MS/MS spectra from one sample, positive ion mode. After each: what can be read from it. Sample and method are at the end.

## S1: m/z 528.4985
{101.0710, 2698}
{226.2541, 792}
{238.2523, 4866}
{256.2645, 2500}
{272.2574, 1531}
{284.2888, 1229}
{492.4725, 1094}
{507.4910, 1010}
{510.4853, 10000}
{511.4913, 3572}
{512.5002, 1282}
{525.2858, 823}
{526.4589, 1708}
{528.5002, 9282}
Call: Tentatively the lipid Cer 32:0;O3 (C32H65NO4, [M+H]+). A better scan would help confirm this. (p = 0.69). RT 557 s.
Annotated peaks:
  m/z 238.2523 C16H32N+
  m/z 272.2574 C16H34NO2+
  m/z 510.4853 C32H64NO3+ (H2O lost)
  m/z 528.5002 precursor

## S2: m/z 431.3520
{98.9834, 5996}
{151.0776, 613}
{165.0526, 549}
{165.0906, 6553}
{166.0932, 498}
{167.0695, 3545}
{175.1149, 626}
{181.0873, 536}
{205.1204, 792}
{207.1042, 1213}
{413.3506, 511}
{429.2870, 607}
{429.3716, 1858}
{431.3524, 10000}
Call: The ion is C28H47O3+. A better scan would help confirm this. (p = 0.93). RT 557 s.
Annotated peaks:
  m/z 165.0906 C10H13O2+
  m/z 167.0695 C9H11O3+
  m/z 431.3524 precursor

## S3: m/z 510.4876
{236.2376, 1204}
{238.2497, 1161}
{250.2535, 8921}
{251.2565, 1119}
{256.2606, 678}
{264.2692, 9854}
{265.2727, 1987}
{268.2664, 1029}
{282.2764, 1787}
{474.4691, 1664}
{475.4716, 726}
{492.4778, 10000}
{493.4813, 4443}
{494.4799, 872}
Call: The ion is C32H64NO3+. A better scan would help confirm this. RT 557 s.

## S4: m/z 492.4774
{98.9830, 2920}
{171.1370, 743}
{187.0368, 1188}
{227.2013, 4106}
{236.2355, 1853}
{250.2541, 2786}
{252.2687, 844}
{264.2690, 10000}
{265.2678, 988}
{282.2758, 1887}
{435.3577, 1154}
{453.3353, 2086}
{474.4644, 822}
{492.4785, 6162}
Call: The ion is C32H62NO2+. RT 558 s.

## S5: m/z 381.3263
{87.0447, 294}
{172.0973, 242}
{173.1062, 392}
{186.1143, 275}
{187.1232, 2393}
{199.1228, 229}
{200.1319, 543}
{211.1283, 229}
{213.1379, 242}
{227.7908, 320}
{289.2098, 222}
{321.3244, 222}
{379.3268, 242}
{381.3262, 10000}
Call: Ion formula probably C26H41N2+. (p = 0.55). RT 558 s.
Annotated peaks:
  m/z 173.1062 C11H13N2+
  m/z 186.1143 C12H14N2+•
  m/z 187.1232 C12H15N2+
  m/z 199.1228 C13H15N2+
  m/z 213.1379 C14H17N2+
  m/z 381.3262 precursor

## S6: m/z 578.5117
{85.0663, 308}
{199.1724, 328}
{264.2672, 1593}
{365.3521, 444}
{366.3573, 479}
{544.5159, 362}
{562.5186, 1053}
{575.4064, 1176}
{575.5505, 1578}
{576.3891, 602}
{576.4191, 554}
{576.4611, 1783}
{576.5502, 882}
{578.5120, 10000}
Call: The ion is C34H69NNaO4+. This ion alone may not settle the call. RT 561 s.

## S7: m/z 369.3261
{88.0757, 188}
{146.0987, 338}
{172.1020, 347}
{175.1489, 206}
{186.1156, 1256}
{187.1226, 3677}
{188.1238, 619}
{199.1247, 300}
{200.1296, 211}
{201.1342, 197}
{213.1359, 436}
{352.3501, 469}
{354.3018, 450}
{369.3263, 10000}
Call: Ion formula probably C25H41N2+. A better scan would help confirm this. (p = 0.84). RT 564 s.
Annotated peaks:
  m/z 186.1156 C12H14N2+•
  m/z 187.1226 C12H15N2+
  m/z 354.3018 C24H38N2+•
  m/z 369.3263 precursor

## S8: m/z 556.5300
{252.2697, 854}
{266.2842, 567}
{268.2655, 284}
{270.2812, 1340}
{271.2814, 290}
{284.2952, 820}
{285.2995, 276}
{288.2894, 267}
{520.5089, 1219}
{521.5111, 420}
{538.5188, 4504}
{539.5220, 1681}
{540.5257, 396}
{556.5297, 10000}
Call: Likely formula C34H69NO4 ([M+H]+, ion C34H70NO4+). A better scan would help confirm this. (p = 0.72). RT 565 s.
Annotated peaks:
  m/z 266.2842 C18H36N+
  m/z 288.2894 C17H38NO2+
  m/z 520.5089 C34H66NO2+ (2 H2O lost)
  m/z 538.5188 C34H68NO3+ (H2O lost)
  m/z 556.5297 precursor

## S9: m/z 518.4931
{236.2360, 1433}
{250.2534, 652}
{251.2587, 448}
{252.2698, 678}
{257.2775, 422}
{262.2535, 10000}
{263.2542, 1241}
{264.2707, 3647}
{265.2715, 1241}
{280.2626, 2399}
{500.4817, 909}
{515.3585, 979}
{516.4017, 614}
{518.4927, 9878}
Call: The ion is C34H64NO2+. A better scan would help confirm this. RT 567 s.

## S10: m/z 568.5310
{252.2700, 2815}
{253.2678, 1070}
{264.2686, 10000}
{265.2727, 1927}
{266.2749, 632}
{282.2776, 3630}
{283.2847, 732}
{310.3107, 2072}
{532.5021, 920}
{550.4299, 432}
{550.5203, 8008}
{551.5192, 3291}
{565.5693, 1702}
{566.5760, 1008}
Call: Likely formula C35H69NO4 ([M+H]+, ion C35H70NO4+). RT 571 s.

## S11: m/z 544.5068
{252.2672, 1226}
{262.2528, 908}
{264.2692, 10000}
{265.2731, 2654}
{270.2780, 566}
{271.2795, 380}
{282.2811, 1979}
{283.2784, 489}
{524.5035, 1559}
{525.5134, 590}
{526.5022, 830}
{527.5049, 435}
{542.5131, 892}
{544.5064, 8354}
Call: Ion formula probably C36H66NO2+. A better scan would help confirm this. RT 571 s.

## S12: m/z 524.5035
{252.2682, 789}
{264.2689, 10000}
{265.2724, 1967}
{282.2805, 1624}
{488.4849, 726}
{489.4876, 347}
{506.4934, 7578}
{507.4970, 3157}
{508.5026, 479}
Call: The ion is C33H66NO3+. RT 573 s.

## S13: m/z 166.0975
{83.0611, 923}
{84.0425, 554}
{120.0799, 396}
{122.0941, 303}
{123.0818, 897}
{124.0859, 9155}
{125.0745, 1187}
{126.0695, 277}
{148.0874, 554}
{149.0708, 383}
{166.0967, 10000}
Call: Likely formula C8H11N3O ([M+H]+, ion C8H12N3O+). A better scan would help confirm this. (p = 0.93). RT 573 s.
Annotated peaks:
  m/z 83.0611 C4H7N2+ (C4H5NO lost)
  m/z 124.0859 C6H10N3+ (C2H2O lost)
  m/z 148.0874 C8H10N3+ (H2O lost)
  m/z 149.0708 C8H9N2O+ (NH3 lost)
  m/z 166.0967 precursor
Structure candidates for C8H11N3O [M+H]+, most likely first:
  CC(=O)Nc1cnc(C)nc1C (in silico) 0.07
  N-(2,5-dimethylpyrimidin-4-yl)acetamide, CC(=O)Nc1nc(C)ncc1C (in silico) 0.06
  N-(4,6-dimethylpyrimidin-2-yl)acetamide, CC(=O)Nc1nc(C)cc(C)n1 0.05
  1-(4,6-dimethyl-1,3,5-triazin-2-yl)propan-2-one, CC(=O)Cc1nc(C)nc(C)n1 0.05
  other 0.77

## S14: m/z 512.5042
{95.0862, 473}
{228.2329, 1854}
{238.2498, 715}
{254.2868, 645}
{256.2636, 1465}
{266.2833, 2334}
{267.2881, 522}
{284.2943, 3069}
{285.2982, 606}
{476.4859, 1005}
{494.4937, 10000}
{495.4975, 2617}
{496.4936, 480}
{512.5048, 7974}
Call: Tentatively the lipid Cer 32:0;O2 (C32H65NO3, [M+H]+). RT 576 s.

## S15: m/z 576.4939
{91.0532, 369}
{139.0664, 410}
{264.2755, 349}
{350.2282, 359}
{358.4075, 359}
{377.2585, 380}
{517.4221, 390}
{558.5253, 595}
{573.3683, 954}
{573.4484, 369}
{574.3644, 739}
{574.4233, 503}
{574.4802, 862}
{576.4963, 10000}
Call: No formula scored well. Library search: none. RT 576 s.

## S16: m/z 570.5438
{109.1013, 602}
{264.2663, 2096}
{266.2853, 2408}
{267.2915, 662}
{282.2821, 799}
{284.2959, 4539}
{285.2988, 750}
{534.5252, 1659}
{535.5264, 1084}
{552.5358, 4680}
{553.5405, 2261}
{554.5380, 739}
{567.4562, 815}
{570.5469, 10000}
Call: The ion is C35H72NO4+. A better scan would help confirm this. RT 577 s.

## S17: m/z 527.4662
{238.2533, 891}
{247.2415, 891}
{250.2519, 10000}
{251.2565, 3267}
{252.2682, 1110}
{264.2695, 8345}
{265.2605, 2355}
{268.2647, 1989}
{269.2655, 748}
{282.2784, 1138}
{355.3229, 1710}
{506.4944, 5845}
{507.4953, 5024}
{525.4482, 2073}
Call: Ion formula probably C32H63O5+. Much of the strong signal is not assigned to this ion. RT 579 s.

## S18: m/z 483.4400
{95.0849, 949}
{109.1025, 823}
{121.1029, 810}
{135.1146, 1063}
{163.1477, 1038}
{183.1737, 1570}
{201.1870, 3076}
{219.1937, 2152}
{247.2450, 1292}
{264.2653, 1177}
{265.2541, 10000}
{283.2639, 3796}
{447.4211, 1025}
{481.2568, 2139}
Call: Ion formula probably C30H59O4+. A better scan would help confirm this. RT 579 s.

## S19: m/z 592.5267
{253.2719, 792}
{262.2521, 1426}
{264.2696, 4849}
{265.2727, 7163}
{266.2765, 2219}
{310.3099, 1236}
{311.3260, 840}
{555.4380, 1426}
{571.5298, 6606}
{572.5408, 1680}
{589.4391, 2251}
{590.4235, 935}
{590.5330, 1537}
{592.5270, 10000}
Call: The ion is C35H71NNaO4+. This ion alone may not settle the call. RT 580 s.

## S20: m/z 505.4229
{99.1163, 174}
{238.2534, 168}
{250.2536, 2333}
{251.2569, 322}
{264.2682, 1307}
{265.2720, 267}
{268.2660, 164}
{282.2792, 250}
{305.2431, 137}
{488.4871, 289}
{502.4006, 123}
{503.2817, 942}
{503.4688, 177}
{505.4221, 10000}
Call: Ion formula probably C30H58NaO4+. This ion alone may not settle the call. RT 580 s.

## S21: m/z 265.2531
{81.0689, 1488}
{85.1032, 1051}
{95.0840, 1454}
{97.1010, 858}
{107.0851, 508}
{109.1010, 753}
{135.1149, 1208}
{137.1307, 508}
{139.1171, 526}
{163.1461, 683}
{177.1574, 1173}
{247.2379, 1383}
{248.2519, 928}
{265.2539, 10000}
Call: Low-mass fragments fit 109.1010 C8H13+, 107.0851 C8H11+, 97.1010 C7H13+. No formula scored well. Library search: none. RT 581 s.

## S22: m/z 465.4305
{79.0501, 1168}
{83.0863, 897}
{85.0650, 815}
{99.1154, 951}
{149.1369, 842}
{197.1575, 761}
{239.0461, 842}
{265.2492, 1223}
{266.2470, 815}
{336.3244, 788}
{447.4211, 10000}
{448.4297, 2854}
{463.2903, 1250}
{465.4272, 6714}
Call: Ion formula probably C30H57O3+. A better scan would help confirm this. RT 582 s.

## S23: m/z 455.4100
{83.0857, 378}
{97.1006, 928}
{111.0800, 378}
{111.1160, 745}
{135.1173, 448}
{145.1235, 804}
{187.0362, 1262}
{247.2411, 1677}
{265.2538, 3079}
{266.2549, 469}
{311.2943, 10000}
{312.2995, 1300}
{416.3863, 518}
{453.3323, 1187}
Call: Likely formula C28H54O4 ([M+H]+, ion C28H55O4+). Class: Fatty Acyls. (p = 0.71). RT 584 s.
Annotated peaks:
  m/z 97.1006 C7H13+
  m/z 111.1160 C8H15+
  m/z 135.1173 C10H15+
  m/z 247.2411 C18H31+
  m/z 311.2943 C20H39O2+

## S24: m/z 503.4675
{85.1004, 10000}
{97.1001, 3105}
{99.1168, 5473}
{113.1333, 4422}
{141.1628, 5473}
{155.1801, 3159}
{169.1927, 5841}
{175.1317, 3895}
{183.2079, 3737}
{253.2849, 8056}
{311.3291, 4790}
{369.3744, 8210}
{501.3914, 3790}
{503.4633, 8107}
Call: Low-mass fragments fit 99.1168 C7H15+, 85.1004 C6H13+. No formula scored well. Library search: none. RT 584 s.

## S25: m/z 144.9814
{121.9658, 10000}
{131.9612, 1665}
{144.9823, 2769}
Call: Reads as inorganic or metal-containing ion. (p = 0.80). RT 586 s.

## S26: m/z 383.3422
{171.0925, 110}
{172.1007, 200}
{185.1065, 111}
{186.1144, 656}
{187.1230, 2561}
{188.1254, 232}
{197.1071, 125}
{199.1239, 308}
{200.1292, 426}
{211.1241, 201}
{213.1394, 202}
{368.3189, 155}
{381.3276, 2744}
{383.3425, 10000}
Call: Ion formula probably C26H43N2+. A better scan would help confirm this. RT 587 s.

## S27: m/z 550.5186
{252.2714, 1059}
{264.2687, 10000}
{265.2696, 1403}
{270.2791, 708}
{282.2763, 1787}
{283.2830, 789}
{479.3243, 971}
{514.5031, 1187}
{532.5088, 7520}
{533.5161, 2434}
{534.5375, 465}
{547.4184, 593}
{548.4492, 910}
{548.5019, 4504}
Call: Tentatively the lipid Cer 35:2;O2 (C35H67NO3, [M+H]+). (p = 0.54). RT 589 s.
Annotated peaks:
  m/z 264.2687 C18H34N+
  m/z 270.2791 C17H36NO+
  m/z 532.5088 C35H66NO2+ (H2O lost)

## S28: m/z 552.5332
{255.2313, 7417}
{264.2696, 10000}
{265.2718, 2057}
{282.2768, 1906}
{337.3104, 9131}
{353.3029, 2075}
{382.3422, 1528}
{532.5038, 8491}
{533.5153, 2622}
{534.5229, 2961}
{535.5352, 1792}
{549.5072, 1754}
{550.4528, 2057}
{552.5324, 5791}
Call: The ion is C35H70NO3+. A better scan would help confirm this. RT 590 s.

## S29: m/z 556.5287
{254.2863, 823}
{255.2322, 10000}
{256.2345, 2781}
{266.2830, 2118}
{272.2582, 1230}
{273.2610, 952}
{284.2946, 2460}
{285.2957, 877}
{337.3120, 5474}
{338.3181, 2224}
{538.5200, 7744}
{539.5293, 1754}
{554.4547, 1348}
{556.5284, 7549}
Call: Ion formula probably C34H70NO4+. RT 593 s.

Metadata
Sample origin: Homo sapiens
Acquired on: maXis
Preparation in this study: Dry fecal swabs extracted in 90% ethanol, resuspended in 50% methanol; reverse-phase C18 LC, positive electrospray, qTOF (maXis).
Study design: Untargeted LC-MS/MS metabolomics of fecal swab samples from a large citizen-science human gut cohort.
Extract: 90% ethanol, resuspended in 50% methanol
Clinical group: unhealthy (not otherwise specified)
Material: feces
Title: AmericanGut3K dataset
MassIVE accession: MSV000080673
